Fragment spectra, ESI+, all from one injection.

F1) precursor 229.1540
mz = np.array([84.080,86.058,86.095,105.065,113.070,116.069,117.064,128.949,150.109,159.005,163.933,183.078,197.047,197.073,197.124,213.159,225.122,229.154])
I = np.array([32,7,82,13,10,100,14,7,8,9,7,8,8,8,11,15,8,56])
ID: C11H21N2O3+; most likely C11H20N2O3 as [M+H]+. No structure assigned. Likely class: Carboxylic acids and derivatives. Estimated probability 0.87. Observed at 133 s.
Fragment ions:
  84.080: C5H10N+ loss of C6H11NO3
  86.095: C5H12N+ loss of C6H9NO3
  105.065: C3H9N2O2+ loss of C8H12O
  113.070: C5H9N2O+ loss of C6H12O2
  116.069: C5H10NO2+ loss of C6H11NO
  117.064: C4H9N2O2+ loss of C7H12O
  229.154: C11H21N2O3+ precursor

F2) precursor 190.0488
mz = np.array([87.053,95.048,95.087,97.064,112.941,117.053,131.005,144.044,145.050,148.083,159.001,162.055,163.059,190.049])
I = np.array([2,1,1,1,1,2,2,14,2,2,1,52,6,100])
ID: [M+H]+ of C10H7NO3; best candidate, uncertain: Kynurenic acid, O=C(O)c1cc(=O)c2ccccc2[nH]1. This scan alone may not settle the call. Estimated probability 0.53. Observed at 138 s.
Fragment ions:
  144.044: C9H6NO+ loss of CH2O2
  162.055: C9H8NO2+ loss of CO
  190.049: C10H8NO3+ precursor
Structure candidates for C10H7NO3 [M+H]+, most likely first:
  Kynurenic acid, O=C(O)c1cc(=O)c2ccccc2[nH]1: 0.53
  8-hydroxy-2-quinolinecarboxylic acid, O=C(O)c1ccc2cccc(O)c2n1: 0.10
  something else: 0.37

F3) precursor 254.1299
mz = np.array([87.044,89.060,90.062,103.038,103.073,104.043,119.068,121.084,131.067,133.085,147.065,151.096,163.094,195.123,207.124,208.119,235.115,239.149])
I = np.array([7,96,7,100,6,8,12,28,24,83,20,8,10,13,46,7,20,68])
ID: No formula scored well. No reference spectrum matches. Observed at 134 s.

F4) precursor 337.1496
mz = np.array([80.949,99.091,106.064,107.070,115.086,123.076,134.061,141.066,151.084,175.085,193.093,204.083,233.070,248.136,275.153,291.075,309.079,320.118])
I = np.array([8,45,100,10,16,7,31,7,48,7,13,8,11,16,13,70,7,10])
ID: C15H21N4O5+; most likely C15H20N4O5 as [M+H]+. No structure assigned. Likely class: Polypeptides. This scan alone may not settle the call. Estimated probability 0.85. Observed at 135 s.
Fragment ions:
  99.091: C5H11N2+
  106.064: C7H8N+
  115.086: C5H11N2O+
  123.076: C3H11N2O3+
  141.066: C6H9N2O2+ loss of C9H12N2O3
  175.085: C10H11N2O+ loss of C5H10N2O4
  193.093: C5H13N4O4+ loss of C10H8O
  248.136: C13H18N3O2+ loss of C2H3NO3
Structure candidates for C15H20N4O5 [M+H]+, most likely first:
  NCC(=O)NCC(=O)NCC(=O)NC(Cc1ccccc1)C(=O)O (in silico): 0.16
  something else: 0.84

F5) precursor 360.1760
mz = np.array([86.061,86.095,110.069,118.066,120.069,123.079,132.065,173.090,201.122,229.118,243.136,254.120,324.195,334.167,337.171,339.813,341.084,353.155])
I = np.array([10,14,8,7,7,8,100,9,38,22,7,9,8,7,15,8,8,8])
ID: Tentative composition C15H26N3O7+. Estimated probability 0.58. Observed at 132 s.
Fragment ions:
  86.095: C5H12N+
  123.079: C8H11O+
  132.065: C5H10NO3+
  173.090: C7H13N2O3+ loss of C8H13NO4
  201.122: C9H17N2O3+ loss of C6H9NO4
  229.118: C10H17N2O4+ loss of C5H9NO3
  254.120: C9H20NO7+ loss of C6H6N2
Structure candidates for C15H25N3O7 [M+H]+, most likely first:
  CCOC(=O)NCCCCC(NC=O)C(=O)N1CC(O)CC1C(=O)O: 0.05
  CC(C)CC(N)C(=O)NC(CC(=O)O)C(=O)N1CC(O)CC1C(=O)O (in silico): 0.05
  CCC(C)C(NC=O)C(=O)NC(CO)C(=O)N1CC(O)CC1C(=O)O (in silico): 0.03
  something else: 0.87

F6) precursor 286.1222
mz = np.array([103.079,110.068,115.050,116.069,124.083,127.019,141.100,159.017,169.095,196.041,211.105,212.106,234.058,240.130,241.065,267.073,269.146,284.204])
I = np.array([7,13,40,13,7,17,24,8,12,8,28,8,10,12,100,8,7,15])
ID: Fragments with one fitting formula: 116.069 C5H10NO2+. No formula scored well. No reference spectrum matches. Observed at 133 s.

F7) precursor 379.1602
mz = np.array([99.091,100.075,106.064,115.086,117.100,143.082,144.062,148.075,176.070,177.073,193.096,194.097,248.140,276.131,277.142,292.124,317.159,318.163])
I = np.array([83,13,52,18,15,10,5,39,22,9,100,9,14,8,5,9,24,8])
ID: Tentative composition C17H23N4O6+. Estimated probability 0.81. Observed at 136 s.
Fragment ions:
  99.091: C5H11N2+
  100.075: C5H10NO+
  106.064: C7H8N+
  115.086: C5H11N2O+
  148.075: C9H10NO+
  176.070: C10H10NO2+
  193.096: C10H13N2O2+ loss of C7H10N2O4
  248.140: C15H20O3+•
  317.159: C16H21N4O3+ loss of CH2O3

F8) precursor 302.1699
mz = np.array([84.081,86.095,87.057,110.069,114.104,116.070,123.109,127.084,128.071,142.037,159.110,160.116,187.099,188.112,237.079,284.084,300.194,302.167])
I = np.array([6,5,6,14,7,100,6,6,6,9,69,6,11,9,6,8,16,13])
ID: C13H24N3O5+; most likely C13H23N3O5 as [M+H]+. No structure assigned. Observed at 132 s.

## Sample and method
Source: Homo sapiens
Acquired on: maXis impact HD
Material: stool (fecal swab)
Method: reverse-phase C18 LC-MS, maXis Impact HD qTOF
Extract: 90% ethanol-water
Data set: American Gut Phase 1 - Metabolomics
Repository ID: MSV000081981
